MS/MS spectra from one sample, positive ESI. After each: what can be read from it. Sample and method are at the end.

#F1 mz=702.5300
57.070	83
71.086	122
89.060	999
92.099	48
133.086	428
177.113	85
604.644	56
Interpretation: Low-mass fragments fit 89.060 C4H9O2+, 71.086 C5H11+, 57.070 C4H9+. Often a marker: 89.060 (polyethylene glycol unit); isomers are possible. No confident formula. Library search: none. Retention 7.2 min.

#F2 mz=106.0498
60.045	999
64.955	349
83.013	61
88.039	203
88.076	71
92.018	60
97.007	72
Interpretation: Losses from the precursor: H2O to 88.039, CH2O2 to 60.045. [M+H]+ of C3H7NO3, probably SERINE, NC(CO)C(=O)O. Confidence 0.81. Retention 3.3 min.
Ranked candidates for C3H7NO3 [M+H]+: SERINE, NC(CO)C(=O)O 81%; none of these 19%

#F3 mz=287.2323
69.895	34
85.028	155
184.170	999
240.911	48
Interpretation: Ion formula probably C15H31N2O3+. Confidence 0.56. Retention 3.4 min.
Ranked candidates for C15H30N2O3 [M+H]+: carboxymethyl-dimethyl-[3-(octanoylamino)propyl]azanium, CCCCCCCC(=O)NCCC[N+](C)(C)CC(=O)[O-] 24%; none of these 76%

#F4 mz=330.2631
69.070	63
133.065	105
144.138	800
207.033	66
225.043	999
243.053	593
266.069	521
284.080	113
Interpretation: Ion formula probably C18H36NO4+. Much of the strong signal is not assigned to this ion. Retention 4.1 min.

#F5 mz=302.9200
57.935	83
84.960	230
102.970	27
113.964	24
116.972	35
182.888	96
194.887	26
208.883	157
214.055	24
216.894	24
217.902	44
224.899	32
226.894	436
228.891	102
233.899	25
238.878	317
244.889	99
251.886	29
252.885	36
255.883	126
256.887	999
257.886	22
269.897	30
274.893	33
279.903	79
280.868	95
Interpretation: Likely inorganic or metal-containing ion. Confidence 0.80. Retention 11.9 min.

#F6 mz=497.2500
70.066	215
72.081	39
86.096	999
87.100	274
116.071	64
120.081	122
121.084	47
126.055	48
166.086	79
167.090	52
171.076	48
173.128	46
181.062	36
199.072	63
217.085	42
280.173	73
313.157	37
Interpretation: Low-mass fragments fit 120.081 C8H10N+, 116.071 C5H10NO2+, 86.096 C5H12N+, 70.066 C4H8N+. Often a marker: 86.096 (leucine or isoleucine immonium), 70.066 (proline immonium); isomers are possible. No confident formula. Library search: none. Retention 3.1 min.

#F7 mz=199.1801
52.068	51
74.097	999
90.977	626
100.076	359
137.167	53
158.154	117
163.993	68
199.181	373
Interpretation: Ion formula probably C11H23N2O+. Confidence 0.61. Retention 9.3 min.
Ranked candidates for C11H22N2O [M+H]+: 3-cyclohexyl-1,1-diethylurea, CCN(CC)C(=O)NC1CCCCC1 49%; none of these 51%

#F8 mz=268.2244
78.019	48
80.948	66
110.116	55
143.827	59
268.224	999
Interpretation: The ion is C14H31NNaO2+. This ion alone may not settle the call. Retention 4.2 min.

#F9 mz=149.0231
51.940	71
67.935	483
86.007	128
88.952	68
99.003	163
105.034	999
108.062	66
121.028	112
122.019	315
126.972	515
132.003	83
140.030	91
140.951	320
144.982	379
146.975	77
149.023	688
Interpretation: Losses from the precursor: CO to 121.028, CO2 to 105.034. Ion formula probably C8H5O3+. This scan alone may not settle the call. Retention 6.0 min.

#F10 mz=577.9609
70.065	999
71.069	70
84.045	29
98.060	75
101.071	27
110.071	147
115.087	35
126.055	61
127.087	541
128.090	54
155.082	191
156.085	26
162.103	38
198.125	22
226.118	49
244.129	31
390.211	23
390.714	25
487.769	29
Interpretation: Low-mass fragments fit 155.082 C7H11N2O2+, 127.087 C6H11N2O+, 110.071 C5H8N3+, 98.060 C5H8NO+, 70.065 C4H8N+. Often a marker: 70.065 (proline immonium); isomers are possible. No confident formula. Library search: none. Retention 1.0 min.

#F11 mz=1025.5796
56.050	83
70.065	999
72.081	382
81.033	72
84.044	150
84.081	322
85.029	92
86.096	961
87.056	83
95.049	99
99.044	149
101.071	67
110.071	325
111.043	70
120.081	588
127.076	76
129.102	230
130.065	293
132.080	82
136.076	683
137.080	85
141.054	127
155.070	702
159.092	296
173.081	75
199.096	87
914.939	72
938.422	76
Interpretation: Low-mass fragments fit 155.070 C8H11O3+, 136.076 C8H10NO+, 120.081 C8H10N+, 86.096 C5H12N+, 70.065 C4H8N+. Often a marker: 136.076 (tyrosine immonium), 120.081 (phenylalanine immonium), 86.096 (leucine or isoleucine immonium); isomers are possible. No confident formula. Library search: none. Retention 5.0 min.

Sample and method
Source: Homo sapiens
Instrument: Q Exactive
Study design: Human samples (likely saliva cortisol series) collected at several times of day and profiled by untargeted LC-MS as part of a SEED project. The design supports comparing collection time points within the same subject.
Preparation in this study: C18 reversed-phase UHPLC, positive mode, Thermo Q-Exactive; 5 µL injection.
Sample metadata: time: 19:00; method: C18 reversed-phase, positive mode, Q Exactive
Dataset: SEED - - part 1 Jan 2018
Keywords: SEED, Human
